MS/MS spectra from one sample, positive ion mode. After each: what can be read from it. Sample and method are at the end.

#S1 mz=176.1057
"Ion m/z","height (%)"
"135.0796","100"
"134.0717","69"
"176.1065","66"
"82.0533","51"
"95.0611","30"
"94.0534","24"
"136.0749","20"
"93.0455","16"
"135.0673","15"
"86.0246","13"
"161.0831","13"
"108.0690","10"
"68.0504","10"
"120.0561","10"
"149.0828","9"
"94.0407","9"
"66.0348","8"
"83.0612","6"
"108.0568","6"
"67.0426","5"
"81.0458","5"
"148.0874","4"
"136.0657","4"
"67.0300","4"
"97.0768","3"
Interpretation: Fragments with one fitting formula: 161.0831 C8H9N4+, 135.0673 C6H7N4+, 134.0717 C7H8N3+, 120.0561 C6H6N3+, 86.0246 C3H4NO2+, 83.0612 C4H7N2+, 68.0504 C4H6N+, 66.0348 C4H4N+. It comes off at 304 s.

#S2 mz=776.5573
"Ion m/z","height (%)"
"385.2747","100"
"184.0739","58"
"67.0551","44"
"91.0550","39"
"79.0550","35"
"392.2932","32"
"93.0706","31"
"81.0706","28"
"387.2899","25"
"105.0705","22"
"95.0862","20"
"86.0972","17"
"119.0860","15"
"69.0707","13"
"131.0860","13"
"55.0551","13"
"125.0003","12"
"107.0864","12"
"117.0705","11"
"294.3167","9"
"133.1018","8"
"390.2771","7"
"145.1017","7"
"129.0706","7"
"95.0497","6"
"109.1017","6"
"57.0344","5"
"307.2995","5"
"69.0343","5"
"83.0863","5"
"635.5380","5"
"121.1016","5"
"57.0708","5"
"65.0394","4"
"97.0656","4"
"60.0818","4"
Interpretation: Ion formula probably C45H79NO7P+. Class: Glycerophospholipids. Confidence 0.85. It comes off at 298 s.
Peaks: 392.2932 = C20H43NO4P+ | 387.2899 = C25H39O3+ | 294.3167 = C20H40N+ | 184.0739 = C5H15NO4P+ | 145.1017 = C11H13+ | 133.1018 = C10H13+ | 131.0860 = C10H11+ | 129.0706 = C10H9+ | 125.0003 = C2H6O4P+ | 121.1016 = C9H13+ | 119.0860 = C9H11+ | 117.0705 = C9H9+ | 109.1017 = C8H13+ | 107.0864 = C8H11+ | 105.0705 = C8H9+ | 97.0656 = C6H9O+ | 95.0862 = C7H11+ | 95.0497 = C6H7O+ | 93.0706 = C7H9+ | 91.0550 = C7H7+ | 86.0972 = C5H12N+ | 83.0863 = C6H11+ | 81.0706 = C6H9+ | 79.0550 = C6H7+ | 69.0707 = C5H9+ | 69.0343 = C4H5O+ | 67.0551 = C5H7+ | 65.0394 = C5H5+ | 60.0818 = C3H10N+ | 57.0708 = C4H9+ | 57.0344 = C3H5O+ | 55.0551 = C4H7+

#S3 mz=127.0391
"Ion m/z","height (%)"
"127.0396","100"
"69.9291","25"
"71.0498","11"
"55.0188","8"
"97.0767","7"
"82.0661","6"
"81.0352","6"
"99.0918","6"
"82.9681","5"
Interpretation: Ion formula probably C6H7O3+. It comes off at 272 s.

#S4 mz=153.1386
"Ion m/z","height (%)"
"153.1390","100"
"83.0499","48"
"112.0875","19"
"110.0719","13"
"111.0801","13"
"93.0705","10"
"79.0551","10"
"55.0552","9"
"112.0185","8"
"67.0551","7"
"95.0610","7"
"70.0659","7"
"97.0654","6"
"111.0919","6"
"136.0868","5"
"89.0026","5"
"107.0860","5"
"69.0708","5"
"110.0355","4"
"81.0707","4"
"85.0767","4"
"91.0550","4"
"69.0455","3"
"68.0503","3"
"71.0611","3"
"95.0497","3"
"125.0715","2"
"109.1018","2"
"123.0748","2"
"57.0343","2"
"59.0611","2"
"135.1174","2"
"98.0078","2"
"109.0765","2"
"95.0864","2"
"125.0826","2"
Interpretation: Ion formula probably C9H17N2+. This scan alone may not settle the call. It comes off at 305 s.

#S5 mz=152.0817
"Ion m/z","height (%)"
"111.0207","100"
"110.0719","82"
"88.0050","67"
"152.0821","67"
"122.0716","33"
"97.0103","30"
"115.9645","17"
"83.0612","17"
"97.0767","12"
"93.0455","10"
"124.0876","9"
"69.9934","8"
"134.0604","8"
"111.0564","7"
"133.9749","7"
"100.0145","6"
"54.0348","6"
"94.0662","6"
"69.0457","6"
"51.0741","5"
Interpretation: The ion is C7H10N3O+. This scan alone may not settle the call. It comes off at 272 s.

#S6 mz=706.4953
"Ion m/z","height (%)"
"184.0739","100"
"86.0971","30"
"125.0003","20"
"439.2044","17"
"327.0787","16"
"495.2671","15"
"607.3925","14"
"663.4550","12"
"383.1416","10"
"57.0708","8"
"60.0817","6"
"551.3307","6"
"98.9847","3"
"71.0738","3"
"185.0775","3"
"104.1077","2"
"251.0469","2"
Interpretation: Fragments with one fitting formula: 86.0971 C5H12N+, 60.0817 C3H10N+, 57.0708 C4H9+. It comes off at 303 s.

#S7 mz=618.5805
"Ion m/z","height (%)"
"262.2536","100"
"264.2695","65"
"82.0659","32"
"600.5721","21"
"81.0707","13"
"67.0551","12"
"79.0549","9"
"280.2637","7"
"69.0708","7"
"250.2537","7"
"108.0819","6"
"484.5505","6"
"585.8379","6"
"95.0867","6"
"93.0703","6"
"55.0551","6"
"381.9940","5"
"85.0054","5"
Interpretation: Ion C40H76NO3+, likely [M+H]+ of C40H75NO3; structure open. Confidence 0.88. It comes off at 268 s.
Peaks: 600.5721 = C40H74NO2+ (loss of H2O) | 264.2695 = C18H34N+ | 262.2536 = C18H32N+ | 250.2537 = C17H32N+ | 108.0819 = C7H10N+ | 95.0867 = C7H11+ | 93.0703 = C7H9+ | 82.0659 = C5H8N+ | 81.0707 = C6H9+ | 79.0549 = C6H7+ | 69.0708 = C5H9+ | 67.0551 = C5H7+ | 55.0551 = C4H7+

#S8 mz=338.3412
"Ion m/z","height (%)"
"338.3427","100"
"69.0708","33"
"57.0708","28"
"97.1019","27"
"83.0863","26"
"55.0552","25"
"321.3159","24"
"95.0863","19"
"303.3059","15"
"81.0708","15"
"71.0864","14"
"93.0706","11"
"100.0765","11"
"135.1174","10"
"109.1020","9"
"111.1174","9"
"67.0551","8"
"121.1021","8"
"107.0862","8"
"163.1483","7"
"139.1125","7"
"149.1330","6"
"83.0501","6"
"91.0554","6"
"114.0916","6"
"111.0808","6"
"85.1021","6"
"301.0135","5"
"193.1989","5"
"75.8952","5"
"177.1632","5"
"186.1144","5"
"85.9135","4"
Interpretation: Ion C22H44NO+, likely [M+H]+ of C22H43NO; structure open. This scan alone may not settle the call. Confidence 0.90. It comes off at 292 s.
Peaks: 338.3427 = C22H44NO+ (precursor) | 321.3159 = C22H41O+ (loss of NH3) | 303.3059 = C22H39+ (loss of H2O + NH3) | 163.1483 = C12H19+ | 149.1330 = C11H17+ | 139.1125 = C9H15O+ | 135.1174 = C10H15+ | 121.1021 = C9H13+ | 114.0916 = C6H12NO+ | 111.1174 = C8H15+ | 111.0808 = C7H11O+ | 109.1020 = C8H13+ | 107.0862 = C8H11+ | 100.0765 = C5H10NO+ | 97.1019 = C7H13+ | 95.0863 = C7H11+ | 93.0706 = C7H9+ | 91.0554 = C7H7+ | 85.1021 = C6H13+ | 83.0863 = C6H11+ | 83.0501 = C5H7O+ | 81.0708 = C6H9+ | 71.0864 = C5H11+ | 69.0708 = C5H9+ | 67.0551 = C5H7+ | 57.0708 = C4H9+ | 55.0552 = C4H7+

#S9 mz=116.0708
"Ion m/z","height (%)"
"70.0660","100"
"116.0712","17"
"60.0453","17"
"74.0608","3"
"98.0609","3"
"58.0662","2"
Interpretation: Likely Proline, O=C(O)C1CCCN1 (C5H9NO2, [M+H]+). Class: Carboxylic acids and derivatives. Confidence 0.85. It comes off at 300 s.
Peaks: 116.0712 = C5H10NO2+ (precursor) | 70.0660 = C4H8N+ pyrrolinium (proline/pyrrolidine immonium) | 60.0453 = C2H6NO+ (loss of C3H4O)
Ranked candidates for C5H9NO2 [M+H]+: 0.85 Proline, O=C(O)C1CCCN1 | 0.15 something else

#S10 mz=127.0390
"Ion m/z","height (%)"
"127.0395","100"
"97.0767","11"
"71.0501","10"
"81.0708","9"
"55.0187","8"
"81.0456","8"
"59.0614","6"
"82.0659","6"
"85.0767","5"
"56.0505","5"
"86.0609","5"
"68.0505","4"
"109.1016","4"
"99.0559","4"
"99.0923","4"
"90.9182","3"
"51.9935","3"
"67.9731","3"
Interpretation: The ion is C6H7O3+. This scan alone may not settle the call. It comes off at 296 s.

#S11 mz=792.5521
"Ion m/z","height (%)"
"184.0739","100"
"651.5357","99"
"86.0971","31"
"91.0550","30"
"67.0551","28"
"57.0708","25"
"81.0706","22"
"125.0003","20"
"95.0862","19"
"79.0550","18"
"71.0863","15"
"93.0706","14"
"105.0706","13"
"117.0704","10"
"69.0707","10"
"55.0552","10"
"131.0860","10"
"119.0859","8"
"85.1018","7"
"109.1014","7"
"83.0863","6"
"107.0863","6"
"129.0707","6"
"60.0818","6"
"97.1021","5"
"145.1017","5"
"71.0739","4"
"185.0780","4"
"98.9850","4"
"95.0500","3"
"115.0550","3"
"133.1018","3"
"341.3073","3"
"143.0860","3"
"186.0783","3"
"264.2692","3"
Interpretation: Ion formula probably C45H79NO8P+. Confidence 0.85. It comes off at 296 s.
Peaks: 184.0739 = C5H15NO4P+ | 145.1017 = C11H13+ | 131.0860 = C10H11+ | 129.0707 = C10H9+ | 125.0003 = C2H6O4P+ | 119.0859 = C9H11+ | 117.0704 = C9H9+ | 109.1014 = C8H13+ | 107.0863 = C8H11+ | 105.0706 = C8H9+ | 97.1021 = C7H13+ | 95.0862 = C7H11+ | 93.0706 = C7H9+ | 91.0550 = C7H7+ | 86.0971 = C5H12N+ | 85.1018 = C6H13+ | 83.0863 = C6H11+ | 81.0706 = C6H9+ | 79.0550 = C6H7+ | 71.0863 = C5H11+ | 69.0707 = C5H9+ | 67.0551 = C5H7+ | 60.0818 = C3H10N+ | 57.0708 = C4H9+ | 55.0552 = C4H7+

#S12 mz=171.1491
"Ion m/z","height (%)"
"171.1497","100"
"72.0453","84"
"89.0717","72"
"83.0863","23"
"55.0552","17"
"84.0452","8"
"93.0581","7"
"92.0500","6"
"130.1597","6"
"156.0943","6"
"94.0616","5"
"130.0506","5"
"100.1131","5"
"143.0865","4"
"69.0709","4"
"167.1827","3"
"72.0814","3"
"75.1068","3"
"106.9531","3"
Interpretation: Tentatively 3-Cyclohexyl-1,1-dimethylurea, CN(C)C(=O)NC1CCCCC1 (C9H18N2O, [M+H]+). Confidence 0.53. It comes off at 306 s.
Peaks: 171.1497 = C9H19N2O+ (precursor) | 100.1131 = C6H14N+ (loss of C3H5NO) | 92.0500 = C6H6N+ (loss of C3H13NO) | 89.0717 = C3H9N2O+ (loss of C6H10) | 84.0452 = C4H6NO+ (loss of C5H13N) | 83.0863 = C6H11+ (loss of C3H8N2O) | 72.0453 = C3H6NO+ (loss of C6H13N) | 69.0709 = C5H9+ | 55.0552 = C4H7+
Ranked candidates for C9H18N2O [M+H]+: 0.53 3-Cyclohexyl-1,1-dimethylurea, CN(C)C(=O)NC1CCCCC1 | 0.47 something else

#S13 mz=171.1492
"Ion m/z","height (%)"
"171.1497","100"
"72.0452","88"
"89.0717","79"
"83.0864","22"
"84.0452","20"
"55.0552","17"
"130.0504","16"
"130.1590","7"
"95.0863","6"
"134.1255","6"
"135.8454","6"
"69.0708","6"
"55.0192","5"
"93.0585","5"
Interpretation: Tentatively 3-Cyclohexyl-1,1-dimethylurea, CN(C)C(=O)NC1CCCCC1 (C9H18N2O, [M+H]+). Confidence 0.59. It comes off at 281 s.
Peaks: 171.1497 = C9H19N2O+ (precursor) | 95.0863 = C7H11+ (loss of C2H8N2O) | 89.0717 = C3H9N2O+ (loss of C6H10) | 84.0452 = C4H6NO+ (loss of C5H13N) | 83.0864 = C6H11+ (loss of C3H8N2O) | 72.0452 = C3H6NO+ (loss of C6H13N) | 69.0708 = C5H9+ | 55.0552 = C4H7+
Ranked candidates for C9H18N2O [M+H]+: 0.59 3-Cyclohexyl-1,1-dimethylurea, CN(C)C(=O)NC1CCCCC1 | 0.10 N,N,4,4,6-pentamethyl-5,6-dihydro-1,3-oxazin-2-amine, CC1CC(C)(C)N=C(N(C)C)O1 | 0.31 something else

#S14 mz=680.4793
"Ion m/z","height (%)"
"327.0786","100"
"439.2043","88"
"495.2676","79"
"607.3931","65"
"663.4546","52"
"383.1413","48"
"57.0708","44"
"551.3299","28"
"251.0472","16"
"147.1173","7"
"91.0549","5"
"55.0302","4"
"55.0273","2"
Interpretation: Likely Tris(2,4-di-tert-butylphenyl)phosphate, CC(C)(C)c1ccc(OP(=O)(Oc2ccc(C(C)(C)C)cc2C(C)(C)C)Oc2ccc(C(C)(C)C)cc2C(C)(C)C)c(C(C)(C)C)c1 (C42H63O4P, [M+NH4]+). Class: Organic phosphoric acids and derivatives. Confidence 0.71. It comes off at 303 s.
Peaks: 663.4546 = C42H64O4P+ (loss of NH3) | 607.3931 = C38H56O4P+ (loss of C4H11N) | 551.3299 = C34H48O4P+ | 495.2676 = C30H40O4P+ | 439.2043 = C26H32O4P+ | 383.1413 = C22H24O4P+ | 327.0786 = C18H16O4P+ | 251.0472 = C12H12O4P+ | 147.1173 = C11H15+ | 91.0549 = C7H7+ | 57.0708 = C4H9+
Ranked candidates for C42H63O4P [M+NH4]+: 0.71 Tris(2,4-di-tert-butylphenyl)phosphate, CC(C)(C)c1ccc(OP(=O)(Oc2ccc(C(C)(C)C)cc2C(C)(C)C)Oc2ccc(C(C)(C)C)cc2C(C)(C)C)c(C(C)(C)C)c1 | 0.29 something else

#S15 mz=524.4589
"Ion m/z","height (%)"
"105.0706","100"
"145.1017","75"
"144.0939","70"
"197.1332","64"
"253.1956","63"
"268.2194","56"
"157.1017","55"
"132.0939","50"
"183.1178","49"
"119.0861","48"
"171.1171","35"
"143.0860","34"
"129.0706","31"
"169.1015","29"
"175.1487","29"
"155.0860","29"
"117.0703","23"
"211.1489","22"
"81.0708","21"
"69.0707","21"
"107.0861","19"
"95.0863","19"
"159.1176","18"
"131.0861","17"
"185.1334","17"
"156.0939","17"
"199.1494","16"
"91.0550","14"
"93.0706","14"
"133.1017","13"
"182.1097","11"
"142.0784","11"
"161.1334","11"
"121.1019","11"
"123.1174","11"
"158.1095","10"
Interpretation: Fragments with one fitting formula: 171.1171 C13H15+, 169.1015 C13H13+, 161.1334 C12H17+, 159.1176 C12H15+, 157.1017 C12H13+, 155.0860 C12H11+, 145.1017 C11H13+, 143.0860 C11H11+, 133.1017 C10H13+, 131.0861 C10H11+, 129.0706 C10H9+, 123.1174 C9H15+, 121.1019 C9H13+, 119.0861 C9H11+, 117.0703 C9H9+, 107.0861 C8H11+, 105.0706 C8H9+, 95.0863 C7H11+, 93.0706 C7H9+, 91.0550 C7H7+, 81.0708 C6H9+, 69.0707 C5H9+. Ranked ion formulas (unconfirmed): C32H63NO2P+ (score 0.13, explains 100%). It comes off at 306 s.

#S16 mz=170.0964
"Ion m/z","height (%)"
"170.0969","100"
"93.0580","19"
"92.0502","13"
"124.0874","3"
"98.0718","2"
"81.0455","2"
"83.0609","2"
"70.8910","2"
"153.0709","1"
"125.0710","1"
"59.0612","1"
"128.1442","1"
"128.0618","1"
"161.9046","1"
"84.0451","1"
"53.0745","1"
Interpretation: The ion is C12H12N+. This scan alone may not settle the call. Confidence 0.98. It comes off at 301 s.
Peaks: 170.0969 = C12H12N+ (precursor) | 153.0709 = C12H9+ (loss of NH3) | 93.0580 = C6H7N+• | 92.0502 = C6H6N+ (loss of C6H6)

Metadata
Organism: Mus musculus
Mass spectrometer: Q Exactive Plus
Study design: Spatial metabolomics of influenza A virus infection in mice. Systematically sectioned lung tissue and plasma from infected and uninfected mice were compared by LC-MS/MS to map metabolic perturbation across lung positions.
Health: influenza
Latitude and longitude as deposited: 35.19 N, 97.44 W
Extract: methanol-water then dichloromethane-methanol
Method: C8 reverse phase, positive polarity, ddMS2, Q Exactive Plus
Material: lung tissue
Treatment: influenza A virus infection
Study: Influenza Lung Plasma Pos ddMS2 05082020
